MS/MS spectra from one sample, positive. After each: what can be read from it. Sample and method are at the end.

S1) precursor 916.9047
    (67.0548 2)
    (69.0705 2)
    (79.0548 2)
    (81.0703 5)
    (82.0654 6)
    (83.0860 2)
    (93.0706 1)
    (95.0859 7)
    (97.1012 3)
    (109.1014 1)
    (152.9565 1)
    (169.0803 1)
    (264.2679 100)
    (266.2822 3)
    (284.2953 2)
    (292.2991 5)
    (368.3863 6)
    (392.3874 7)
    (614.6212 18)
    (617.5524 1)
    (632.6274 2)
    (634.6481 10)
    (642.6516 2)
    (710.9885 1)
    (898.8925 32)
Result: By mass alone: 95.0859 C7H11+, 82.0654 C5H8N+, 81.0703 C6H9+. No confident formula. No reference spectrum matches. RT = 1025 s

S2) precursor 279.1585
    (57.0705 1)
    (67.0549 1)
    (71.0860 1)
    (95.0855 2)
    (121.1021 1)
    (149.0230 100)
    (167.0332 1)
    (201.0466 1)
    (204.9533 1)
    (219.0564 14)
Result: Tentatively Dibutyl phthalate, CCCCOC(=O)c1ccccc1C(=O)OCCCC or a related isomer (C16H22O4, [M+H]+). Class: Benzene and substituted derivatives. Confidence 0.52. RT = 1025 s.
Ranked candidates for C16H22O4 [M+H]+: 0.52 Dibutyl phthalate, CCCCOC(=O)c1ccccc1C(=O)OCCCC | 0.06 Diisobutyl phthalate, CC(C)COC(=O)c1ccccc1C(=O)OCC(C)C | 0.42 other
Fragment ions: 149.0230 C8H5O3+

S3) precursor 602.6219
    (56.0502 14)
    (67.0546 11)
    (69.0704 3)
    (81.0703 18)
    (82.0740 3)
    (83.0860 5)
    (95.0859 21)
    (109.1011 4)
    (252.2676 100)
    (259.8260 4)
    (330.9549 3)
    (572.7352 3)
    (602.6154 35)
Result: By mass alone: 95.0859 C7H11+, 81.0703 C6H9+, 67.0546 C5H7+, 56.0502 C3H6N+. No confident formula. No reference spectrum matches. RT = 1022 s

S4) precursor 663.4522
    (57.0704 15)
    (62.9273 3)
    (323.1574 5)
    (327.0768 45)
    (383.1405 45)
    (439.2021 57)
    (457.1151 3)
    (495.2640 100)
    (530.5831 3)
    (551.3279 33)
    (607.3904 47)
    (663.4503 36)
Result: Losses from the precursor: C4H8 to 607.3904. By mass alone: 57.0704 C4H9+. No confident formula. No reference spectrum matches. RT = 1022 s

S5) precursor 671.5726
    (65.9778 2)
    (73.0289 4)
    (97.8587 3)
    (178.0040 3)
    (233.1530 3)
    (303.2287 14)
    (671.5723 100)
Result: A weak lead: CE 18:2, C45H76O2, [M+Na]+. This scan alone may not settle the call. Confidence 0.54. RT = 1034 s.
Fragment ions: 671.5723 precursor | 303.2287 C18H32NaO2+ | 233.1530 C15H21O2+ | 73.0289 C3H5O2+

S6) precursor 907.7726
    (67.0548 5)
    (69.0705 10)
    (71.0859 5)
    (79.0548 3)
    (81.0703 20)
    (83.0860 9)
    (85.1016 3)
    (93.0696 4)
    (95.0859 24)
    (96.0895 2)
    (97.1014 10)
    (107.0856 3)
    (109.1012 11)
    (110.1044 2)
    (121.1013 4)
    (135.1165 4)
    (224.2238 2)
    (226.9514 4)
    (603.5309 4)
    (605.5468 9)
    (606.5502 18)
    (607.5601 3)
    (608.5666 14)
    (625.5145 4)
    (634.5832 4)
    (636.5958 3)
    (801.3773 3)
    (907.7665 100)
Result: By mass alone: 135.1165 C10H15+, 121.1013 C9H13+, 109.1012 C8H13+, 107.0856 C8H11+, 97.1014 C7H13+, 95.0859 C7H11+, 93.0696 C7H9+, 85.1016 C6H13+, 83.0860 C6H11+, 81.0703 C6H9+, 79.0548 C6H7+, 71.0859 C5H11+, 69.0705 C5H9+, 67.0548 C5H7+. No confident formula. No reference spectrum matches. RT = 1017 s

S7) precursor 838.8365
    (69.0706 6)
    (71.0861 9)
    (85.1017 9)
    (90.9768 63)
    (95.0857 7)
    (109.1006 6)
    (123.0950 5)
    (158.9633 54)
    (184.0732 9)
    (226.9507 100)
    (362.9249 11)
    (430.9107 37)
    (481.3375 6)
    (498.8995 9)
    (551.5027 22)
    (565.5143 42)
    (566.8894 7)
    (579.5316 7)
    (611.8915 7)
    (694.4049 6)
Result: By mass alone: 109.1006 C8H13+, 95.0857 C7H11+, 85.1017 C6H13+, 71.0861 C5H11+, 69.0706 C5H9+. No confident formula. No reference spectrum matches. RT = 1027 s

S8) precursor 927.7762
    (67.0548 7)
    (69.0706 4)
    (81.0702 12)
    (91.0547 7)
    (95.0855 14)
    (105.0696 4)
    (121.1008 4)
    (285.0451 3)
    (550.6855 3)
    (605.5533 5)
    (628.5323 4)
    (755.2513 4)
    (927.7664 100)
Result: By mass alone: 121.1008 C9H13+, 105.0696 C8H9+, 95.0855 C7H11+, 91.0547 C7H7+, 81.0702 C6H9+, 69.0706 C5H9+, 67.0548 C5H7+. Commonly read as 91.0547 (benzyl or tropylium), though other structures fit. No confident formula. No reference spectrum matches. RT = 1025 s

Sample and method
Organism: Homo sapiens
Mass spectrometer: Q-Exactive HF
Treatment: after mindfulness training
Time: after training
Project: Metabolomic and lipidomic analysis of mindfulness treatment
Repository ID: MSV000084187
